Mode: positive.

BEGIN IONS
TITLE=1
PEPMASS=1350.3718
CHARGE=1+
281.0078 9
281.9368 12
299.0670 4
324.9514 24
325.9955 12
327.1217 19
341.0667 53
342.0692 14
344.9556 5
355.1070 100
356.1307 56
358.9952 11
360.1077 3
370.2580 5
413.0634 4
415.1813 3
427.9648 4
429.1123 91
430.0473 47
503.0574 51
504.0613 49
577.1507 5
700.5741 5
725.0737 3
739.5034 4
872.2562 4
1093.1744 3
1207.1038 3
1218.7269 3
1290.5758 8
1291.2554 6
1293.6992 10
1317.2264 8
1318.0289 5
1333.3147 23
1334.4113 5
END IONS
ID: Reads as siloxane background ion. A better scan would help confirm this. Confidence 0.93. Eluted at 70.5 min.

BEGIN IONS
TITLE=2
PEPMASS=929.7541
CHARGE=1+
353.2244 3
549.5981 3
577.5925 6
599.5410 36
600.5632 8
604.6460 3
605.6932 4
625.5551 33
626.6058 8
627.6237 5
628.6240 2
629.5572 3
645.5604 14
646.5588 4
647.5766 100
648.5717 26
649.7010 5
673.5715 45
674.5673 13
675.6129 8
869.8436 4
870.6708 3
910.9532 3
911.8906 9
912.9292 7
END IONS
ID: Best ion formula, uncertain: C59H102NaO6+. Eluted at 70.6 min.
Peak assignments: 673.5715 = C41H78NaO5+; 647.5766 = C45H75O2+; 645.5604 = C45H73O2+; 625.5551 = C42H73O3+; 605.6932 = C43H89+; 599.5410 = C40H71O3+; 577.5925 = C39H77O2+

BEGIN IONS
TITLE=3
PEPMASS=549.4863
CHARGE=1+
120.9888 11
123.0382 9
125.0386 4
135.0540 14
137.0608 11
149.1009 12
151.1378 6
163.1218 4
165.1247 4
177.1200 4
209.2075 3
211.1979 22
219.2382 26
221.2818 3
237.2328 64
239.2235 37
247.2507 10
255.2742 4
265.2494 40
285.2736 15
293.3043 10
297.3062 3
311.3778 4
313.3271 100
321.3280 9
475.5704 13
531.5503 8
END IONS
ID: Composition C35H65O4+; not identified further. A better scan would help confirm this. Eluted at 70.6 min.

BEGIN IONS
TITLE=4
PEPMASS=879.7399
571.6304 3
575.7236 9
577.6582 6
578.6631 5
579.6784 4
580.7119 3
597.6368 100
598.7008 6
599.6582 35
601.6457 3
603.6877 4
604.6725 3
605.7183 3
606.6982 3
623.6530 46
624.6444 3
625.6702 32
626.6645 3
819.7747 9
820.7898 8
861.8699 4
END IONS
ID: Best ion formula, uncertain: C57H99O6+. A better scan would help confirm this. Eluted at 70.6 min.

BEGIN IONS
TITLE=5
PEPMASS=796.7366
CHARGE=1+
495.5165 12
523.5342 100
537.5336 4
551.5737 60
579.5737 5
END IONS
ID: Best ion formula, uncertain: C49H98NO6+. Eluted at 70.6 min.

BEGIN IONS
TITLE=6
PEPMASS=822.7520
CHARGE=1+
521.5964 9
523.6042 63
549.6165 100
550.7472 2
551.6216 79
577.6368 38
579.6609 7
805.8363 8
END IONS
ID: Best ion formula, uncertain: C51H100NO6+. A better scan would help confirm this. Eluted at 70.7 min.

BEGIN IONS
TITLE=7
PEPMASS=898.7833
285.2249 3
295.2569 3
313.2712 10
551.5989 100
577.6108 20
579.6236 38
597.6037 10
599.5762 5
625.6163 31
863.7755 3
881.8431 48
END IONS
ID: Best ion formula, uncertain: C57H104NO6+. Confidence 0.85. Eluted at 70.7 min.
Peak assignments: 625.6163 = C43H79NO+•; 599.5762 = C41H75O2+

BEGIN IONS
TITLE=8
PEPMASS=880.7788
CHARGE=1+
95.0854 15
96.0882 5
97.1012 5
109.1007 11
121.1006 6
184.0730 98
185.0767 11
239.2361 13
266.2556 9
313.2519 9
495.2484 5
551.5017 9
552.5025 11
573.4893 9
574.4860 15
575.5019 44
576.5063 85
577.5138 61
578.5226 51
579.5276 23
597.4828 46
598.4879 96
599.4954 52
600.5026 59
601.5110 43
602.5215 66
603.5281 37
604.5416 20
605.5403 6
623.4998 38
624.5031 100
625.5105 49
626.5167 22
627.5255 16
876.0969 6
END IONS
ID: By mass alone: 121.1006 C9H13+, 109.1007 C8H13+, 97.1012 C7H13+, 95.0854 C7H11+. Eluted at 70.7 min.

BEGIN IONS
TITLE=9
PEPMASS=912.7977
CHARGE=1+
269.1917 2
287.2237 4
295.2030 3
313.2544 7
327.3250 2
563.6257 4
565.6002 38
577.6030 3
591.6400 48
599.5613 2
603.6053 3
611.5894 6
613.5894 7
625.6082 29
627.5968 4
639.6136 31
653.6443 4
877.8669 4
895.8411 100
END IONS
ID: Best ion formula, uncertain: C58H106NO6+. A better scan would help confirm this. Eluted at 70.7 min.

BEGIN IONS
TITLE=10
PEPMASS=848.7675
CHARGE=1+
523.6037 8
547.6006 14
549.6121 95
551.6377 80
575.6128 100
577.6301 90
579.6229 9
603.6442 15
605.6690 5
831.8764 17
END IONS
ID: Likely formula C53H98O6 ([M+NH4]+, ion C53H102NO6+). Eluted at 70.7 min.

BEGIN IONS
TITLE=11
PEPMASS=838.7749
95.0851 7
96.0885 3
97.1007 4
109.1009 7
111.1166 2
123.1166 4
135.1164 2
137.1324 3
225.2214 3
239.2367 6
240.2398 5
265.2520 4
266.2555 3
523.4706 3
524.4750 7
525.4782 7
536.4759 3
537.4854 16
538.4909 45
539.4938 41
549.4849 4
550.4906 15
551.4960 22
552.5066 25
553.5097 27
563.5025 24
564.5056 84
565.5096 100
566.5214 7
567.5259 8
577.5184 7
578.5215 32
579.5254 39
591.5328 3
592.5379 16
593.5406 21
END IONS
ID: Best ion formula, uncertain: C52H102NO6+. What was isolated is the M+2 isotope of that ion. Eluted at 70.8 min.

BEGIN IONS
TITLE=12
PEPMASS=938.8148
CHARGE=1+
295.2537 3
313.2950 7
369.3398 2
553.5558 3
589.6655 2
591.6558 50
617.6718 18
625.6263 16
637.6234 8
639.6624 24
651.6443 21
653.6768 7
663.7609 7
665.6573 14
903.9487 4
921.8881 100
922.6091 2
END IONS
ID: Best ion formula, uncertain: C60H108NO6+. A better scan would help confirm this. Eluted at 70.8 min.

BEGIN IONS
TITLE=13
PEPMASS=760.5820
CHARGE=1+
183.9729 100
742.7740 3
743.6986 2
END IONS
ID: Composition C42H83NO8P+; not identified further. A better scan would help confirm this. Much of the strong signal is not assigned to this ion. Eluted at 70.8 min.

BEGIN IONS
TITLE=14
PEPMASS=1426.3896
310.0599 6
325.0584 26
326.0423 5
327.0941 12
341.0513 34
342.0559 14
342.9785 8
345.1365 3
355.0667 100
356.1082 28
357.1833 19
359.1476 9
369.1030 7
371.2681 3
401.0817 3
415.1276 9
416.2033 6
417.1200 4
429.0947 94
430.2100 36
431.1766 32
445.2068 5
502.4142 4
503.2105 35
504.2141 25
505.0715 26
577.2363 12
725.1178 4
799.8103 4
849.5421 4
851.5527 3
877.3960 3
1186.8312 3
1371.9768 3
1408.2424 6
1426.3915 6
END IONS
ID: Reads as siloxane background ion. A better scan would help confirm this. Confidence 0.93. Eluted at 70.9 min.

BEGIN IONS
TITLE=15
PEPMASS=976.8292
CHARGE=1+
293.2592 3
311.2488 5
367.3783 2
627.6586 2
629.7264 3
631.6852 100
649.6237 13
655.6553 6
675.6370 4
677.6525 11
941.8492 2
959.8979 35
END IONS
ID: Best ion formula, uncertain: C63H110NO6+. A better scan would help confirm this. Eluted at 70.9 min.

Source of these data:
Species: Homo sapiens
Mass spectrometer: LTQ Orbitrap Velos
Preparation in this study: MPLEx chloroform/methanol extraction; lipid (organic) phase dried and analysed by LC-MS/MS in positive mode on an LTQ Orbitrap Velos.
Treatment: MERS-CoV delta35 mutant infection
Method: lipidomics, positive mode
Time: 3 hours
Material: Calu-3 2B4 cells
Study: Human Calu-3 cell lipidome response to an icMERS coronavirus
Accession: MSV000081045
